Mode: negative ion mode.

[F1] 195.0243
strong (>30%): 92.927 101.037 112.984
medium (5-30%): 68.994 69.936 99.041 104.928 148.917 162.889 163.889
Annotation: Likely inorganic or metal-containing ion. The spectrum may be mixed. tR 27.0 min. CE 21.5.

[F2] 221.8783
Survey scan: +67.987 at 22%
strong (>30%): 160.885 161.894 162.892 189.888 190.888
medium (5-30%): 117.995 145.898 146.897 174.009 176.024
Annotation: Likely inorganic or metal-containing ion. tR 27.0 min. CE 21.5.

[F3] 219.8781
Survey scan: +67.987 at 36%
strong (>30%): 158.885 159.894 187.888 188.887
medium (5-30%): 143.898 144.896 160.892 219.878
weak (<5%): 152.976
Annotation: Likely inorganic or metal-containing ion. tR 27.0 min. CE 21.5.

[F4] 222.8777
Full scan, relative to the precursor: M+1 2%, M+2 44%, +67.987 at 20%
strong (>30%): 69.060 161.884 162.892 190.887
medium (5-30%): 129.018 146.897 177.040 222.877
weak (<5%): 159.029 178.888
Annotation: Likely inorganic or metal-containing ion. tR 27.0 min. CE 21.5.

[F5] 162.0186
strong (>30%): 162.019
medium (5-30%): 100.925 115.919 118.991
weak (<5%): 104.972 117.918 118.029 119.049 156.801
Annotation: Likely inorganic or metal-containing ion. A better scan would help confirm this. The spectrum may be mixed. tR 26.9 min. CE 21.5.

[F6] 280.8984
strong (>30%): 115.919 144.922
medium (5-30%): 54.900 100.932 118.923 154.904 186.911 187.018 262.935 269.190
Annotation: Likely inorganic or metal-containing ion. tR 26.9 min. CE 21.5.

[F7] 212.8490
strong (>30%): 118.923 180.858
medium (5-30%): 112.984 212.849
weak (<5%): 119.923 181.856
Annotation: Likely inorganic or metal-containing ion. The spectrum may be mixed. tR 26.9 min. CE 21.5.

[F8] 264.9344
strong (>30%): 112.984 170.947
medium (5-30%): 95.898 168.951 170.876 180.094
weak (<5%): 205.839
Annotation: Likely inorganic or metal-containing ion. tR 27.0 min. CE 21.5.

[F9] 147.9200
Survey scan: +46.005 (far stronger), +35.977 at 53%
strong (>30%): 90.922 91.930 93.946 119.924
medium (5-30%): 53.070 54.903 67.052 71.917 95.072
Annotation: Likely inorganic or metal-containing ion. tR 27.0 min. CE 21.5.

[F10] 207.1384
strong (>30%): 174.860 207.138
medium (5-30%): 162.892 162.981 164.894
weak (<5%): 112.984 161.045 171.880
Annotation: Likely inorganic or metal-containing ion. The spectrum may be mixed. tR 26.9 min. CE 21.5.

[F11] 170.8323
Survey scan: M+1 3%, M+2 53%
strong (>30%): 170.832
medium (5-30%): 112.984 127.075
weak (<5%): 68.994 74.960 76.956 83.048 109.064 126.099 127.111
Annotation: Likely inorganic or metal-containing ion. tR 27.0 min. CE 21.5.

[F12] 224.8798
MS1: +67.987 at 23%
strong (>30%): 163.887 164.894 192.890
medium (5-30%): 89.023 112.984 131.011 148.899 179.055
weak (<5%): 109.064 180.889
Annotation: Likely inorganic or metal-containing ion. tR 27.0 min. CE 21.5.

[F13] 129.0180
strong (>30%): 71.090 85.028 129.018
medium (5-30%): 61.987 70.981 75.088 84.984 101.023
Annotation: Likely inorganic or metal-containing ion. A better scan would help confirm this. The spectrum may be mixed. tR 27.0 min. CE 21.5.

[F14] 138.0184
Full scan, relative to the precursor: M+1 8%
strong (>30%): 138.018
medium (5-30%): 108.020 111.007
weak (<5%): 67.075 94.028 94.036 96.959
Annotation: Likely inorganic or metal-containing ion. A better scan would help confirm this. tR 26.9 min. CE 21.5.

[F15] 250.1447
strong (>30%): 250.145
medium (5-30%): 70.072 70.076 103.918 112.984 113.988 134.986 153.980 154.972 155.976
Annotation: Likely inorganic or metal-containing ion. The spectrum may be mixed. tR 26.9 min. CE 21.5.

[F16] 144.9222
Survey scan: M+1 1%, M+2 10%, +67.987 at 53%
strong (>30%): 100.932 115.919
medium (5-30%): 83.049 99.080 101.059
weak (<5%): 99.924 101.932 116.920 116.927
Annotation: Likely inorganic or metal-containing ion. tR 26.9 min. CE 21.5.

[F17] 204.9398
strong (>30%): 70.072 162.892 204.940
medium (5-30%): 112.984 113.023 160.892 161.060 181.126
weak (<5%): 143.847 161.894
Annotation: Likely inorganic or metal-containing ion. A better scan would help confirm this. tR 26.9 min. CE 21.5.

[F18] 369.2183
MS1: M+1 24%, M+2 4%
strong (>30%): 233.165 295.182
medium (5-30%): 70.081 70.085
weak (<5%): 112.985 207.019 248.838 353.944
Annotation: Best ion formula, uncertain: C22H29N2O3-. A better scan would help confirm this. tR 26.9 min. CE 21.5.
Peak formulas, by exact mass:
- m/z 233.165 C14H21N2O-
- m/z 295.182 C19H23N2O-

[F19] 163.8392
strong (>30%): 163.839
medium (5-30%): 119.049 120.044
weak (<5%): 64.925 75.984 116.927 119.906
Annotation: Likely inorganic or metal-containing ion. A better scan would help confirm this. tR 26.9 min. CE 21.5.

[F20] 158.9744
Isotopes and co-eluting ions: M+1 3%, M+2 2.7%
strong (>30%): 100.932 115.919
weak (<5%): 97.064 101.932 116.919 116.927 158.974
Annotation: Likely inorganic or metal-containing ion. tR 26.9 min. CE 21.5.

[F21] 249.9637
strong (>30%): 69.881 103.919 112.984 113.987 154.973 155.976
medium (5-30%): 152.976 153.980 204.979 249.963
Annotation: Likely inorganic or metal-containing ion. The spectrum may be mixed. tR 26.9 min. CE 21.5.

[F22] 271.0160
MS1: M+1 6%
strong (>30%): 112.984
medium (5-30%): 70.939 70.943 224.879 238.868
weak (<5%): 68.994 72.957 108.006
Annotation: Likely inorganic or metal-containing ion. tR 26.9 min. CE 21.5.

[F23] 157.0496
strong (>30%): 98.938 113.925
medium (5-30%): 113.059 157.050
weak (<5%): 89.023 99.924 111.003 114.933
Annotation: Likely inorganic or metal-containing ion. The spectrum may be mixed. tR 26.9 min. CE 21.5.

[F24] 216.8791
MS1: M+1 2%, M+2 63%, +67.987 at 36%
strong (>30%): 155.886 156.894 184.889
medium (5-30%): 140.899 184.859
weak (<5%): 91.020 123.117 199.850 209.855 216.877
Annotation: Likely inorganic or metal-containing ion. tR 27.0 min. CE 21.5.

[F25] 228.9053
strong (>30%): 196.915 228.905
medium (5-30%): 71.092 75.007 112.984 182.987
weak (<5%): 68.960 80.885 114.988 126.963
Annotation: Likely inorganic or metal-containing ion. The spectrum may be mixed. tR 26.9 min. CE 21.5.

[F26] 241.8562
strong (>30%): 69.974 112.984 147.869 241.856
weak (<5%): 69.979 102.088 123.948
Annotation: Likely inorganic or metal-containing ion. tR 27.0 min. CE 21.5.

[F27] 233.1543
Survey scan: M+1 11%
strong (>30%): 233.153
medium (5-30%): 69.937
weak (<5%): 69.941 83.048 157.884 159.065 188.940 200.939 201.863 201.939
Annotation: Likely inorganic or metal-containing ion. A better scan would help confirm this. tR 26.9 min. CE 21.5.

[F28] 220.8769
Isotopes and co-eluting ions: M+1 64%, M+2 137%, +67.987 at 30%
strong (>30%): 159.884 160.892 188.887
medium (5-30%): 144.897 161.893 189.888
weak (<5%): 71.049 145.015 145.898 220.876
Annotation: Likely inorganic or metal-containing ion. tR 27.0 min. CE 21.5.

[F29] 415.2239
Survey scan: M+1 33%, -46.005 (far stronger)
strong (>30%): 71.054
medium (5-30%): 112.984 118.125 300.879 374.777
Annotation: Best ion formula, uncertain: C23H31N2O5-. Much of the strong signal is not assigned to this ion. tR 27.0 min. CE 21.5.

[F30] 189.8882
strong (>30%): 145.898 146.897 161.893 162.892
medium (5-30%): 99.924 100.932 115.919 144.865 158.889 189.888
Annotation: Likely inorganic or metal-containing ion. tR 27.0 min. CE 21.5.

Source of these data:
Species: Solanum lycopersicum
MS platform: Thermo Q Exactive Plus Orbitrap
Study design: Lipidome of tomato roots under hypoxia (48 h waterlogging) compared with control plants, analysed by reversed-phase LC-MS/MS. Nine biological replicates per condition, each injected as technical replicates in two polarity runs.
Treatment: hypoxia (48 h waterlogging)
Extract: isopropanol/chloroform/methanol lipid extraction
Material: roots
Method: C30 reversed phase, negative mode
Strain: Moneymaker
Dataset: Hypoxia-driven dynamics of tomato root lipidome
